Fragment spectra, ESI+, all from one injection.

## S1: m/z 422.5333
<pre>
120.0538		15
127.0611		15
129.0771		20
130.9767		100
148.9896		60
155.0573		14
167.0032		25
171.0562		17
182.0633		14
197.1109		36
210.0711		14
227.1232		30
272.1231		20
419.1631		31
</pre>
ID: Likely inorganic or metal-containing ion. A better scan would help confirm this. Confidence 0.78. Eluted at 123 s.

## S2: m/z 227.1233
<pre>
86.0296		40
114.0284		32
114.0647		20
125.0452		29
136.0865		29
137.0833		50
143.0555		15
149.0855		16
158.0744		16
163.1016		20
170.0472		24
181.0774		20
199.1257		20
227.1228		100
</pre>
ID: Unassigned. Eluted at 124 s.

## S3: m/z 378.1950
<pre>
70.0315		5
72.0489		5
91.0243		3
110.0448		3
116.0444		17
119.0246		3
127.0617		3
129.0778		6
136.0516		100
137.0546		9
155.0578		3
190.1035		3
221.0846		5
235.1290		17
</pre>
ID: Reads as magnesium adduct ion (MgC11H31N4O7Na+). Confidence 0.76. Eluted at 125 s.

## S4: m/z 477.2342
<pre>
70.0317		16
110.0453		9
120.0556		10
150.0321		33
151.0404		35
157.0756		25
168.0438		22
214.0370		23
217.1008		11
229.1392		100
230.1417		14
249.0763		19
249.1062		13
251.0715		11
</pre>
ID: Fragments with one fitting formula: 157.0756 C10H9N2+, 120.0556 C6H6N3+. Eluted at 128 s.

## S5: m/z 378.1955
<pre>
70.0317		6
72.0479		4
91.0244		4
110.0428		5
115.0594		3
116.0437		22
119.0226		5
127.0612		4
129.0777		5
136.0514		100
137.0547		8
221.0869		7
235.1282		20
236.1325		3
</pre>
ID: Reads as magnesium adduct ion (MgC11H31N4O7Na+). Confidence 0.76. Eluted at 128 s.

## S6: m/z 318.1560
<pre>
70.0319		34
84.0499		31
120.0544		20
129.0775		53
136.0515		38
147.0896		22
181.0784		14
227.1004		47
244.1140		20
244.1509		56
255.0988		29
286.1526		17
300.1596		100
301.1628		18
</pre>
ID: Unassigned. Eluted at 138 s.

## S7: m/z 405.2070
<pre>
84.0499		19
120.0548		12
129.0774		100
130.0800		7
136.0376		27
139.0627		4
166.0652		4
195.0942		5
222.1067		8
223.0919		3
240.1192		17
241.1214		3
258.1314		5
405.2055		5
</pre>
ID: Reads as magnesium adduct ion (MgC14H34N2O8Na+). Confidence 0.58. Eluted at 142 s.

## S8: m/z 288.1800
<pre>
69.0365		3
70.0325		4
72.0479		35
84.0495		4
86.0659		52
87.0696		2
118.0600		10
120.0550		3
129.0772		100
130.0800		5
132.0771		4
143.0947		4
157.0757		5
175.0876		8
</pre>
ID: Reads as magnesium adduct ion (MgC13H28O5+). Confidence 0.64. Eluted at 144 s.

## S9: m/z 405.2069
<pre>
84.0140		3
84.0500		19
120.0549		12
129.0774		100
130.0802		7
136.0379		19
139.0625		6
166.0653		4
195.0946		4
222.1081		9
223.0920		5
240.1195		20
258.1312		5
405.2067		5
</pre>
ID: Reads as magnesium adduct ion (MgC14H34N2O8Na+). Confidence 0.58. Eluted at 144 s.

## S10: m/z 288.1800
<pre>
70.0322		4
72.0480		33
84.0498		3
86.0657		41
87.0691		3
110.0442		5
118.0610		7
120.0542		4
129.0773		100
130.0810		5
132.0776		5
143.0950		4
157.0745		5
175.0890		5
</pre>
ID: Reads as magnesium adduct ion (MgC13H28O5+). Confidence 0.64. Eluted at 146 s.

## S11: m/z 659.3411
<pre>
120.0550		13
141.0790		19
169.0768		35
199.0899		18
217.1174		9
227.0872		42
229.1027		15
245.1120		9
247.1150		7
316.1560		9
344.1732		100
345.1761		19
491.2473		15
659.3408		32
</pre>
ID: Tentative composition C32H47N6O9+. This spectrum alone may not be enough to confirm it. Confidence 0.72. Eluted at 182 s.
Assigned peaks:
- 120.0550 C6H6N3+
- 169.0768 C11H9N2+
- 217.1174 C9H17N2O4+
- 227.0872 C6H15N2O7+
- 229.1027 C6H17N2O7+
- 247.1150 C7H15N6O4+
- 316.1560 C19H18N5+
- 491.2473 C19H35N6O9+
- 659.3408 C32H47N6O9+ precursor
Chance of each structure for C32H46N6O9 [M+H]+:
- CC(N)C(=O)N1CCCC1C(=O)NC(Cc1ccccc1)C(=O)N1CCCC1C(=O)NC(CCC(=O)O)C(=O)NC(C(=O)O)C(C)C (in silico): 0.15
- none of these: 0.85

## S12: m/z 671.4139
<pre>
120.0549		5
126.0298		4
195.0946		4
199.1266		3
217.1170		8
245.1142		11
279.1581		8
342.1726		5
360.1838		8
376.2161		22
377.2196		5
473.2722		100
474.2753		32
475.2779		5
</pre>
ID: Tentative composition C35H55N6O7+. This spectrum alone may not be enough to confirm it. Confidence 0.65. Eluted at 205 s.
Assigned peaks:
- 120.0549 C6H6N3+
- 473.2722 C20H37N6O7+

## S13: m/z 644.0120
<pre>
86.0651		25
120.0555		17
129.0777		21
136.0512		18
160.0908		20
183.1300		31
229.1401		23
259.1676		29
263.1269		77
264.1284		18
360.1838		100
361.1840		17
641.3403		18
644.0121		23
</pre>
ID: Fragments with one fitting formula: 120.0555 C6H6N3+. Eluted at 233 s.

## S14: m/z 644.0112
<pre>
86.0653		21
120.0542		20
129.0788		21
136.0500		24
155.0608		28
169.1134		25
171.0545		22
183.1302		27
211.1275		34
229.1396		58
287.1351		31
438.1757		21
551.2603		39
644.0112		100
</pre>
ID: Fragments with one fitting formula: 155.0608 C10H7N2+, 136.0500 C6H6N3O+. Eluted at 239 s.

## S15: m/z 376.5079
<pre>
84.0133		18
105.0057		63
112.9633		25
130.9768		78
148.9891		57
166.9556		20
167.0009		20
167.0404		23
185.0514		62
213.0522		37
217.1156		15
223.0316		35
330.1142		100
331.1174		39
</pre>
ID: Likely inorganic or metal-containing ion. A better scan would help confirm this. Confidence 0.77. Eluted at 247 s.

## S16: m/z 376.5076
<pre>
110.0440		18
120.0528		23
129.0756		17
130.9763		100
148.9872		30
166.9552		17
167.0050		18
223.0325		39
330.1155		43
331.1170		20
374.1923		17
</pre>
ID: Likely inorganic or metal-containing ion. A better scan would help confirm this. Confidence 0.78. Eluted at 248 s.

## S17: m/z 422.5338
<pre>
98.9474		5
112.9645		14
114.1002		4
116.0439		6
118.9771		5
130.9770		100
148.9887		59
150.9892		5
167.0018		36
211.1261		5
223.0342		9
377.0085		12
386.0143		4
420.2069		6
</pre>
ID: Likely inorganic or metal-containing ion. Confidence 0.80. Eluted at 259 s.

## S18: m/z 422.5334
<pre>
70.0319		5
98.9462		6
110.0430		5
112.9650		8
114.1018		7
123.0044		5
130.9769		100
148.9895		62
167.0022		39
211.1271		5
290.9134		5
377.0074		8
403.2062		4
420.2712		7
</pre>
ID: Likely inorganic or metal-containing ion. Confidence 0.80. Eluted at 260 s.

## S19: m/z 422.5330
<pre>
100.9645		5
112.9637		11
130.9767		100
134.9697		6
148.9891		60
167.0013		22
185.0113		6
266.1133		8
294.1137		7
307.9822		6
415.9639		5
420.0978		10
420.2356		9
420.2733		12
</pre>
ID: Likely inorganic or metal-containing ion. Confidence 0.80. Eluted at 262 s.

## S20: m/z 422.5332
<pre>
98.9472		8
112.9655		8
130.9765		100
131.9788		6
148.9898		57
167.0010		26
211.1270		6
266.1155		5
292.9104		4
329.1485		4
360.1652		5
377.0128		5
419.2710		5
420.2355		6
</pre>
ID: Likely inorganic or metal-containing ion. Confidence 0.80. Eluted at 264 s.

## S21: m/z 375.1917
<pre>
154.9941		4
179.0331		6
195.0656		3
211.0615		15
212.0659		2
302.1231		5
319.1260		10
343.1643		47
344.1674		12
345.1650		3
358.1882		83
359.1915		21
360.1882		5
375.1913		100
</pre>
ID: Tentative composition C20H27N2O5+. Another ion of the same compound would help confirm this. Confidence 0.62. Eluted at 275 s.
Assigned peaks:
- 179.0331 C9H7O4+
- 343.1643 C19H23N2O4+ (CH4O lost)
- 358.1882 C20H26N2O4+•
- 375.1913 C20H27N2O5+ precursor

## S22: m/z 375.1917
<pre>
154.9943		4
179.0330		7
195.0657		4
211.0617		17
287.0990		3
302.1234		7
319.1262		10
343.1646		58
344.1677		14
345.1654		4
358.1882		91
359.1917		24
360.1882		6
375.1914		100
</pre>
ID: Tentative composition C20H27N2O5+. Another ion of the same compound would help confirm this. Confidence 0.61. Eluted at 276 s.
Assigned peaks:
- 179.0330 C9H7O4+
- 195.0657 C10H11O4+
- 343.1646 C19H23N2O4+ (CH4O lost)
- 358.1882 C20H26N2O4+•
- 375.1914 C20H27N2O5+ precursor

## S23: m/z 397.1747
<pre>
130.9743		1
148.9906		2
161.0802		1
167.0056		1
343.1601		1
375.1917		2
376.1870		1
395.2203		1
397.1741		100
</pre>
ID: Tentative composition C20H26N2NaO5+. A better scan would help confirm this. Eluted at 277 s.

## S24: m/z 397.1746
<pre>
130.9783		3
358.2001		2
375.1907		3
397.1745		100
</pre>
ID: Tentative composition C20H26N2NaO5+. A better scan would help confirm this. Eluted at 278 s.

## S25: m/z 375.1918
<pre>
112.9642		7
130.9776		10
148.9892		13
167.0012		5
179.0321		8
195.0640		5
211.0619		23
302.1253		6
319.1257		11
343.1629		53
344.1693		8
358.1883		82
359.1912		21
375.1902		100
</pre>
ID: Tentative composition C20H27N2O5+. Another ion of the same compound would help confirm this. Eluted at 280 s.

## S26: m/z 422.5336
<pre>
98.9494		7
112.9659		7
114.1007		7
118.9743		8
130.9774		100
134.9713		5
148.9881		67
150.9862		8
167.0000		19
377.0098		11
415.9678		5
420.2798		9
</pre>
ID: Likely inorganic or metal-containing ion. Confidence 0.80. Eluted at 294 s.

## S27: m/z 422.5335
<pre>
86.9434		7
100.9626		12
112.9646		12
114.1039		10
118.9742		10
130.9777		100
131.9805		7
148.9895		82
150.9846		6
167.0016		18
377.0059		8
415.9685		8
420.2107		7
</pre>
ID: Likely inorganic or metal-containing ion. Confidence 0.80. Eluted at 296 s.

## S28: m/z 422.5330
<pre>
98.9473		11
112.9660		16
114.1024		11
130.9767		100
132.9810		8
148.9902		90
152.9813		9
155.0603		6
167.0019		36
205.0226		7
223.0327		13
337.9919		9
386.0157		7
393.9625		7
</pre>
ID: Likely inorganic or metal-containing ion. Confidence 0.80. Eluted at 299 s.

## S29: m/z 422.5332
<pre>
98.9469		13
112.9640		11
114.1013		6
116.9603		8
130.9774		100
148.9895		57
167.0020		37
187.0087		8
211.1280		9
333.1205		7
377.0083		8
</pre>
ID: Likely inorganic or metal-containing ion. Confidence 0.80. Eluted at 301 s.

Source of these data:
Source: Staphylococcus sp.
MS platform: impact HD
Study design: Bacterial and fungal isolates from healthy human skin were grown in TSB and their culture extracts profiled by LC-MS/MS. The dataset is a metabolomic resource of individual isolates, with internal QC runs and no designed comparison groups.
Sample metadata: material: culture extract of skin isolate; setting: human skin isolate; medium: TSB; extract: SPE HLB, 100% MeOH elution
Study: Human Skin Microbiome Isolates
Keywords: Microorganisms, Human skin, Skin isolates, Skin microbiome
Repository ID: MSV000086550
